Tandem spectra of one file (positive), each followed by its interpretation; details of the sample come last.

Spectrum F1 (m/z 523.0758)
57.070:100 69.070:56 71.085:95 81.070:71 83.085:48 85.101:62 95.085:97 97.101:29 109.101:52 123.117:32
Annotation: By mass alone: 123.117 C9H15+, 109.101 C8H13+, 97.101 C7H13+, 95.085 C7H11+, 85.101 C6H13+, 83.085 C6H11+, 81.070 C6H9+, 71.085 C5H11+, 69.070 C5H9+, 57.070 C4H9+. Tentative formulas, best first: C15H23O20+ (96% of fragment height). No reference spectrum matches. Observed at 9.9 min.

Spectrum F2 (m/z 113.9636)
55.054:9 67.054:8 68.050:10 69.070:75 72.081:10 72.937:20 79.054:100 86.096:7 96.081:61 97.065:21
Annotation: Reads as iron adduct ion (FeC2H4NO+). Confidence 0.97. Observed at 10.0 min.

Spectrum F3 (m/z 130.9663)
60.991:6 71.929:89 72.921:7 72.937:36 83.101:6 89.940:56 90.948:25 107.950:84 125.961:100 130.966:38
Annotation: Likely inorganic or metal-containing ion. Confidence 0.80. Observed at 10.0 min.

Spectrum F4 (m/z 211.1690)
55.054:30[C4H7+ (C9H16O2 lost)] 67.054:34[C5H7+ (C8H16O2 lost)] 69.070:35[C5H9+ (C8H14O2 lost)] 81.070:56[C6H9+ (C7H14O2 lost)] 83.085:37[C6H11+ (C7H12O2 lost)] 95.085:100[C7H11+ (C6H12O2 lost)] 109.101:52[C8H13+ (C5H10O2 lost)] 119.085:30 133.101:37[C10H13+ (C3H10O2 lost)] 175.148:50[C13H19+ (2 H2O lost)]
Annotation: Likely the lipid FA 13:1;O (C13H24O3, [M+H-H2O]+). Confidence 0.74. Observed at 10.0 min.

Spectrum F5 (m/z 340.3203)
55.054:7[C4H7+] 67.054:16[C5H7+] 69.070:8[C5H9+] 74.060:34[C3H8NO+] 81.070:27[C6H9+] 93.070:7[C7H9+] 95.085:29[C7H11+] 109.101:14[C8H13+] 304.299:14[C21H38N+ (2 H2O lost)] 322.310:100[C21H40NO+ (H2O lost)]
Annotation: Tentatively the lipid SPB 21:2;O2 (C21H41NO2, [M+H]+). Confidence 0.54. Observed at 10.0 min.

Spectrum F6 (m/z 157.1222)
57.070:33[C4H9+ (C5H8O2 lost)] 59.049:23[C3H7O+ (C6H10O lost)] 69.070:49[C5H9+ (C4H8O2 lost)] 74.937:23 97.101:58[C7H13+ (C2H4O2 lost)] 111.117:43[C8H15+ (CH2O2 lost)] 115.964:100 133.974:31 139.111:18[C9H15O+ (H2O lost)] 157.122:34[C9H17O2+ precursor]
Annotation: Likely formula C9H16O2 ([M+H]+, ion C9H17O2+). Confidence 0.92. Observed at 10.0 min.

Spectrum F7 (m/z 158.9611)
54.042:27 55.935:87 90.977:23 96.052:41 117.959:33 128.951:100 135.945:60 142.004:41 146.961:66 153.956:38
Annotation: Likely inorganic or metal-containing ion. Confidence 0.80. Observed at 9.9 min.

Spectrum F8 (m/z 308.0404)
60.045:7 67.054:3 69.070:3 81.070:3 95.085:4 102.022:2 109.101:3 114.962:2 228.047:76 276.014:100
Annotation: Precursor loses CH4O to 276.014. Tentative formulas, best first: C14H14NO3S2+ (82% of fragment height). The first would be C14H13NO3S2 as [M+H]+. Under C14H14NO3S2+: main product ions: 276.014 C13H10NO2S2+, 228.047 C13H10NOS+, 60.045 C2H6NO+. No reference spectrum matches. Observed at 10.0 min.

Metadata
Organism or sample type: Bacteroides thetaiotaomicron
Sample metadata: strain: VPI-5482; genotype: wild type; method: positive mode, data-dependent MS2; treatment: alkyne palmitic acid
Data set: Labeled B. thetaiotaomicron sphingolipids and host systems
Tags: Metabolomics, Microbiome
